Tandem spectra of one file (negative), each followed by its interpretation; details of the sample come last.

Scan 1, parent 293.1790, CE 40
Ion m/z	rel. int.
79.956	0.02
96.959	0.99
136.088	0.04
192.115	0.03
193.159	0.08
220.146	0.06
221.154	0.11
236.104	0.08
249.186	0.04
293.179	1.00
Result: The ion is C14H29O4S-. This scan alone may not settle the call. RT 60 s.

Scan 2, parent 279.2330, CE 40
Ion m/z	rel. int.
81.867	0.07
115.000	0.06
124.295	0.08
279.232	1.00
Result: Best ion formula, uncertain: C18H31O2-. This scan alone may not settle the call. RT 62 s.

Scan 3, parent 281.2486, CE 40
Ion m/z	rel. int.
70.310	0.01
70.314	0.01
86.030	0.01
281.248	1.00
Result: Best ion formula, uncertain: C18H33O2-. This scan alone may not settle the call. RT 63 s.

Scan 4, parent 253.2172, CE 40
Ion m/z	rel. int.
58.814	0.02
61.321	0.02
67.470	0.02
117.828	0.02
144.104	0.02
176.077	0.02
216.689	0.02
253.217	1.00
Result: Best ion formula, uncertain: C16H29O2-. This scan alone may not settle the call. RT 64 s.

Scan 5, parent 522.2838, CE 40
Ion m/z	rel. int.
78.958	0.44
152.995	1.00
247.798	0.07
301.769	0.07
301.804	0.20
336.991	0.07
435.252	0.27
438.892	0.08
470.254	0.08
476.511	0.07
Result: Probably LPS 18:1, C24H46NO9P, as [M-H]-. This scan alone may not settle the call. RT 64 s.
Peaks:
435.252 C21H40O7P- (C3H5NO2 lost)
152.995 C3H6O5P-

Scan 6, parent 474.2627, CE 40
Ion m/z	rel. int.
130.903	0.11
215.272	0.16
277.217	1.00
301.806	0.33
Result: Probably LPE 18:3, C23H42NO7P, as [M-H]-. This scan alone may not settle the call. RT 64 s.
Peaks:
277.217 C18H29O2-

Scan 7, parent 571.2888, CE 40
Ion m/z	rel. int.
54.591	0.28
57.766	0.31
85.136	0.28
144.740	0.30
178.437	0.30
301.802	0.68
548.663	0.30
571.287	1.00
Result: The ion is C25H48O12P-. This scan alone may not settle the call. Some main peaks are unassigned, so the spectrum may be mixed. RT 65 s.

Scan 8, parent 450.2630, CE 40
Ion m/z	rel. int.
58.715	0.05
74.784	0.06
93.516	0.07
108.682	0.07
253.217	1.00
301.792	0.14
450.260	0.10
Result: C21H41NO7P-; most likely C21H42NO7P as [M-H]-. No structure assigned. Likely class: Glycerophospholipids. RT 65 s.
Peaks:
450.260 precursor
253.217 C16H29O2-

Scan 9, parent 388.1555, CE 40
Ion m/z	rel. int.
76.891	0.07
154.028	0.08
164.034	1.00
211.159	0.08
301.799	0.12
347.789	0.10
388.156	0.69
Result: Best ion formula, uncertain: C24H22NO4-. This scan alone may not settle the call. RT 66 s.
Peaks:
388.156 precursor
164.034 C8H6NO3-

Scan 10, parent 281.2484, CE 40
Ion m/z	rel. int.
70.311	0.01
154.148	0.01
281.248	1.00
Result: Best ion formula, uncertain: C18H33O2-. This scan alone may not settle the call. RT 67 s.

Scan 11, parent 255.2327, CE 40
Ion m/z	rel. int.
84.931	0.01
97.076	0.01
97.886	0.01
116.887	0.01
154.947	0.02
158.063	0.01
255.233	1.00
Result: Best ion formula, uncertain: C16H31O2-. This scan alone may not settle the call. RT 68 s.

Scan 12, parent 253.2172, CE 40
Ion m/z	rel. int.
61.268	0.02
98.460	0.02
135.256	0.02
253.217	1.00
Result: Best ion formula, uncertain: C16H29O2-. This scan alone may not settle the call. RT 68 s.

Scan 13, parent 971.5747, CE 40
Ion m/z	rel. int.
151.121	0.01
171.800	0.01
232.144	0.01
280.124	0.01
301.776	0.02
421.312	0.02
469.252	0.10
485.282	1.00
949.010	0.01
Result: Best ion formula, uncertain: C58H85O8P2-. This ion alone may not settle the call. RT 69 s.
Peaks:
485.282 C29H42O4P-
469.252 C28H38O4P-

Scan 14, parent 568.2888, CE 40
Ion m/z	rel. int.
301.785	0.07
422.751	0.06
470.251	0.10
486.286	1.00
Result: Best ion formula, uncertain: C25H47NO11P-. This ion alone may not settle the call. RT 69 s.

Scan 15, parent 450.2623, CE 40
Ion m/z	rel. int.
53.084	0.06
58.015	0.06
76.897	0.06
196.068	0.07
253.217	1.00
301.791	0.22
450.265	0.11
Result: C21H41NO7P-; most likely C21H42NO7P as [M-H]-. No structure assigned. This scan alone may not settle the call. RT 69 s.
Peaks:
450.265 precursor
253.217 C16H29O2-

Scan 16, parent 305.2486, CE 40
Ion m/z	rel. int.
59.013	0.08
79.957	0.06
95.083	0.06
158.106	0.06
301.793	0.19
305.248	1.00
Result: Best ion formula, uncertain: C20H33O2-. This scan alone may not settle the call. RT 70 s.

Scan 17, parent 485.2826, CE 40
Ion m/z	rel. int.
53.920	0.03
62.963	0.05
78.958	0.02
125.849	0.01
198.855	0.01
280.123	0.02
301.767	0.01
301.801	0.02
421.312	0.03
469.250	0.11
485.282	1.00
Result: Best ion formula, uncertain: C29H42O4P-. This scan alone may not settle the call. RT 70 s.

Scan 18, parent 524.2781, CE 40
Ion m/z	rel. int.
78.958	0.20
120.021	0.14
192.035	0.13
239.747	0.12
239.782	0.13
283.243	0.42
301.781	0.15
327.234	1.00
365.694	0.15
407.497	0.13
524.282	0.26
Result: C27H43NO7P-; most likely C27H44NO7P as [M-H]-. No structure assigned. This scan alone may not settle the call. RT 71 s.
Peaks:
524.282 precursor
283.243 C21H31-

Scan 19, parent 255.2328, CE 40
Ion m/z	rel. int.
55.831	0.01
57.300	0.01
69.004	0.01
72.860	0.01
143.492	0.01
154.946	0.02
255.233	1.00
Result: Best ion formula, uncertain: C16H31O2-. This scan alone may not settle the call. RT 72 s.

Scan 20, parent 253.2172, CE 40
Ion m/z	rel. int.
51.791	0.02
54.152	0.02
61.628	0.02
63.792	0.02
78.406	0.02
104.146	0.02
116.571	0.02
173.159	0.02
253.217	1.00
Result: Best ion formula, uncertain: C16H29O2-. This scan alone may not settle the call. RT 73 s.

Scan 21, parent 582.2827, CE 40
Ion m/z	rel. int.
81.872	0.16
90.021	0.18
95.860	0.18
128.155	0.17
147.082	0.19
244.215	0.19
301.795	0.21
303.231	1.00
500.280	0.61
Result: Candidate ion formulas, none certain: C32H41FN3O4S- (score 0.26, explains 56%). RT 74 s.

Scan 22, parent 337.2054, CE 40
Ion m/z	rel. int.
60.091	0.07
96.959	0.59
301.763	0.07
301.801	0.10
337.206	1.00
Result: The ion is C16H33O5S-. This scan alone may not settle the call. RT 75 s.

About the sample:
Species: Homo sapiens
Instrument: Thermo Q Exactive HF hybrid Orbitrap
Treatment: mock infection (DMEM only)
Strain: A549
Time: 4 days
Material: A549 cells
Project: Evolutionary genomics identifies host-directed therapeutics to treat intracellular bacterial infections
